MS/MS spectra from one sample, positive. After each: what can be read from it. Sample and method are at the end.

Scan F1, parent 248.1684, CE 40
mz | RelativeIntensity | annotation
55.0547 | 4 | 
57.0702 | 5 | C4H9+ (C8H17NO2S lost)
61.0110 | 15 | C2H5S+ (C10H21NO2 lost)
67.0544 | 3 | 
69.0702 | 31 | C5H9+ (C7H17NO2S lost)
79.0543 | 3 | 
81.0701 | 6 | C6H9+ (C6H17NO2S lost)
83.0856 | 7 | C6H11+ (C6H15NO2S lost)
88.0757 | 5 | C4H10NO+ (C8H16OS lost)
93.0704 | 10 | C7H9+ (C5H17NO2S lost)
95.0604 | 4 | 
95.0857 | 7 | C7H11+ (C5H15NO2S lost)
97.0650 | 13 | C6H9O+ (C6H17NOS lost)
106.0865 | 35 | C4H12NO2+ (C8H14S lost)
107.0857 | 11 | C8H11+ (C4H15NO2S lost)
109.1013 | 6 | C8H13+ (C4H13NO2S lost)
111.1174 | 5 | C8H15+ (C4H11NO2S lost)
131.0691 | 5 | 
133.0844 | 5 | 
134.0604 | 66 | 
135.1170 | 35 | C10H15+ (C2H11NO2S lost)
147.0642 | 6 | 
153.1278 | 39 | C10H17O+ (C2H9NOS lost)
160.0960 | 11 | 
171.1381 | 10 | C10H19O2+ (C2H7NS lost)
188.0698 | 3 | 
189.0741 | 10 | 
202.1060 | 9 | 
207.0327 | 3 | 
209.0121 | 6 | 
225.0434 | 63 | 
225.0681 | 3 | 
227.0223 | 7 | 
231.1151 | 5 | 
231.1418 | 100 | C12H23O2S+ (NH3 lost)
248.1682 | 9 | C12H26NO2S+ (precursor)
Identity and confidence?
Ion formula probably C12H26NO2S+. The call may need more than this one scan. The spectrum may be mixed. RT = 175 s

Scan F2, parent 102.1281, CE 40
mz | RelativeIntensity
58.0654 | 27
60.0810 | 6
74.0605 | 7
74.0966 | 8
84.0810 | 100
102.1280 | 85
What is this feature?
C6H16N+; most likely C6H15N as [M+H]+. No structure assigned. The spectrum may be mixed. RT = 174 s

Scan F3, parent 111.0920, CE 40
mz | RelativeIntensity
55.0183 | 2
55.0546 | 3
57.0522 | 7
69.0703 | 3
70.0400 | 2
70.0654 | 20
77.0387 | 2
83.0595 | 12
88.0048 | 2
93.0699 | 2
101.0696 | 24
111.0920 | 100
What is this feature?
The ion is C6H11N2+. The spectrum may be mixed. RT = 174 s

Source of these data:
Instrument: Thermo Q Exactive HF-X Orbitrap
Run type: pooled QC
Method: positive ion data-dependent MS/MS
Sample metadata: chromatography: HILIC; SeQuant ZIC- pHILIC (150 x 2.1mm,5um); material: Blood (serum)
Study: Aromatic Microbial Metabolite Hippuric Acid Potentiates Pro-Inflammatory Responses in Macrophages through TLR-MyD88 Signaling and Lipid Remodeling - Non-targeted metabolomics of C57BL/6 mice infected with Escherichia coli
